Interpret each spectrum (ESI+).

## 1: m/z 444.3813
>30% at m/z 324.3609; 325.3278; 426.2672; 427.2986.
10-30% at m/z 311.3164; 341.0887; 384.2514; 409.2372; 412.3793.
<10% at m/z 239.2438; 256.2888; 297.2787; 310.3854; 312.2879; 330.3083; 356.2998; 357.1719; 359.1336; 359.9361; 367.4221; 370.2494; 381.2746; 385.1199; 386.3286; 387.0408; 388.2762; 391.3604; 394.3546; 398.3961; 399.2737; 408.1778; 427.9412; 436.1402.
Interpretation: Reads as siloxane background ion. This scan alone may not settle the call. RT = 611 s

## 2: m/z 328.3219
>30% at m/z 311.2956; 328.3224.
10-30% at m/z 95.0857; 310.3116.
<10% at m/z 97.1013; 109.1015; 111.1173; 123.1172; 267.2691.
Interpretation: Mass differences fit NH3 to 311.2956, H2O to 310.3116. [M+H]+ of C20H41NO2; probably NAE 18:0, CCCCCCCCCCCCCCCCCC(=O)NCCO or a near isomer. Class: Organonitrogen compounds. RT = 651 s.
Ranked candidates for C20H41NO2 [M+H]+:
  NAE 18:0, CCCCCCCCCCCCCCCCCC(=O)NCCO, p=70%
  other, p=30%

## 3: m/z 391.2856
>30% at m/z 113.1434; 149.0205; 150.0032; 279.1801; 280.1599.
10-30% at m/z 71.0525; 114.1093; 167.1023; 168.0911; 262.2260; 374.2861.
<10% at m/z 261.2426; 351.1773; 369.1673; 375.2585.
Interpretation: Tentative composition C24H39O4+. Some main peaks are unassigned, so the spectrum may be mixed. RT = 645 s

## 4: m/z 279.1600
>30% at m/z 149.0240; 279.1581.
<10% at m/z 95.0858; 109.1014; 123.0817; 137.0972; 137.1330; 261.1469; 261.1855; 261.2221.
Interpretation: Ion C16H23O4+, likely [M+H]+ of C16H22O4; structure open. Class: Benzene and substituted derivatives. RT = 647 s.
Ranked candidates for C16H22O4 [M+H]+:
  Dibutyl phthalate, CCCCOC(=O)c1ccccc1C(=O)OCCCC, p=30%
  Diisobutyl phthalate, CC(C)COC(=O)c1ccccc1C(=O)OCC(C)C, p=7%
  MEHP, CCCCC(CC)COC(=O)c1ccccc1C(=O)O, p=5%
  other, p=58%

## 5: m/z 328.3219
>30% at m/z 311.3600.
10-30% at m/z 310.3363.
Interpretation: Tentative composition C20H42NO2+. Some main peaks are unassigned, so the spectrum may be mixed. RT = 652 s

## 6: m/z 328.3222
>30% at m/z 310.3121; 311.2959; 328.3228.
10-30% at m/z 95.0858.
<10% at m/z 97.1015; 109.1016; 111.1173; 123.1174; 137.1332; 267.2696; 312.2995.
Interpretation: Mass differences fit NH3 to 311.2959, H2O to 310.3121. [M+H]+ of C20H41NO2; probably NAE 18:0, CCCCCCCCCCCCCCCCCC(=O)NCCO or a near isomer. Class: Organonitrogen compounds. RT = 640 s.
Ranked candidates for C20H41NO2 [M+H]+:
  NAE 18:0, CCCCCCCCCCCCCCCCCC(=O)NCCO, p=70%
  other, p=30%

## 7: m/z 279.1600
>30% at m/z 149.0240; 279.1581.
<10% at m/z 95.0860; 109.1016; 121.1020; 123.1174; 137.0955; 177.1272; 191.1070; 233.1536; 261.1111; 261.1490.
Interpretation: Ion C16H23O4+, likely [M+H]+ of C16H22O4; structure open. Class: Benzene and substituted derivatives. RT = 636 s.
Ranked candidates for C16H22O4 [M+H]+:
  Dibutyl phthalate, CCCCOC(=O)c1ccccc1C(=O)OCCCC, p=30%
  Diisobutyl phthalate, CC(C)COC(=O)c1ccccc1C(=O)OCC(C)C, p=7%
  MEHP, CCCCC(CC)COC(=O)c1ccccc1C(=O)O, p=5%
  other, p=58%

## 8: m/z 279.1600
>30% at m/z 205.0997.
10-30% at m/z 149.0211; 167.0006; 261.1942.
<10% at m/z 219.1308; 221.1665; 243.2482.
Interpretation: Composition C16H23O4+; not identified further. This scan alone may not settle the call. RT = 648 s

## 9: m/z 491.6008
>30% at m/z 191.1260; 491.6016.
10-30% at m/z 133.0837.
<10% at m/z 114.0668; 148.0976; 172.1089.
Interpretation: Fragments with one fitting formula: 148.0976 C6H14NO3+, 114.0668 C4H8N3O+. RT = 628 s

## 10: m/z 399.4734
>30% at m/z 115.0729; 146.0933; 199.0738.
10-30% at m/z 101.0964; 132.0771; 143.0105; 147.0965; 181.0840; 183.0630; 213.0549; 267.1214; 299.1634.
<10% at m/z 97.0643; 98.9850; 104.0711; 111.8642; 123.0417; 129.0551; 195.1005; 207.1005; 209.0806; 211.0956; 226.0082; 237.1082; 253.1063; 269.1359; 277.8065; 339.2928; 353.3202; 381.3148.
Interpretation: Fragments with one fitting formula: 146.0933 C5H12N3O2+, 104.0711 C4H10NO2+, 101.0964 C6H13O+. RT = 649 s

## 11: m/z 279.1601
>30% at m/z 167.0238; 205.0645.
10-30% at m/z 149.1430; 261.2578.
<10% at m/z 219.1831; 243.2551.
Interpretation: Composition C16H23O4+; not identified further. This scan alone may not settle the call. Some main peaks are unassigned, so the spectrum may be mixed. RT = 617 s

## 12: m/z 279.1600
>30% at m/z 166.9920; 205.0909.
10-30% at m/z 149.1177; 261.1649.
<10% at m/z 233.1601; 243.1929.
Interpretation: Composition C16H23O4+; not identified further. This scan alone may not settle the call. Some main peaks are unassigned, so the spectrum may be mixed. RT = 637 s

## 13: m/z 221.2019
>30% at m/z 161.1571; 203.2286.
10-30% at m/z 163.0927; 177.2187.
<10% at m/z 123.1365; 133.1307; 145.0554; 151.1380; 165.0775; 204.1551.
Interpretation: Tentative composition C14H25N2+. This scan alone may not settle the call. RT = 654 s

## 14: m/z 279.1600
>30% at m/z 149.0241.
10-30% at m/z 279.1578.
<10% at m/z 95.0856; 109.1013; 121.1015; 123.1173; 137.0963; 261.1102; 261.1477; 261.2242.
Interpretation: Ion C16H23O4+, likely [M+H]+ of C16H22O4; structure open. Class: Benzene and substituted derivatives. RT = 627 s.
Ranked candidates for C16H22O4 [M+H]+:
  Dibutyl phthalate, CCCCOC(=O)c1ccccc1C(=O)OCCCC, p=30%
  Diisobutyl phthalate, CC(C)COC(=O)c1ccccc1C(=O)OCC(C)C, p=7%
  MEHP, CCCCC(CC)COC(=O)c1ccccc1C(=O)O, p=5%
  other, p=58%

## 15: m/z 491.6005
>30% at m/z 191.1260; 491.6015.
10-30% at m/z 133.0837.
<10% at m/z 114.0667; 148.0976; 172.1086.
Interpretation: Fragments with one fitting formula: 148.0976 C6H14NO3+, 114.0667 C4H8N3O+. RT = 638 s

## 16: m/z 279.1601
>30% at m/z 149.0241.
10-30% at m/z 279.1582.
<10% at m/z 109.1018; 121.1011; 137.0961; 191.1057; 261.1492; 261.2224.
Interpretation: Ion C16H23O4+, likely [M+H]+ of C16H22O4; structure open. Class: Benzene and substituted derivatives. RT = 617 s.
Ranked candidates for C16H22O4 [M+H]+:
  Dibutyl phthalate, CCCCOC(=O)c1ccccc1C(=O)OCCCC, p=30%
  Diisobutyl phthalate, CC(C)COC(=O)c1ccccc1C(=O)OCC(C)C, p=7%
  MEHP, CCCCC(CC)COC(=O)c1ccccc1C(=O)O, p=5%
  other, p=58%

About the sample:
MS platform: LTQ Velos ETD
Method: LC-MS/MS lipidomics, positive mode
Run type: pooled QC
Dataset: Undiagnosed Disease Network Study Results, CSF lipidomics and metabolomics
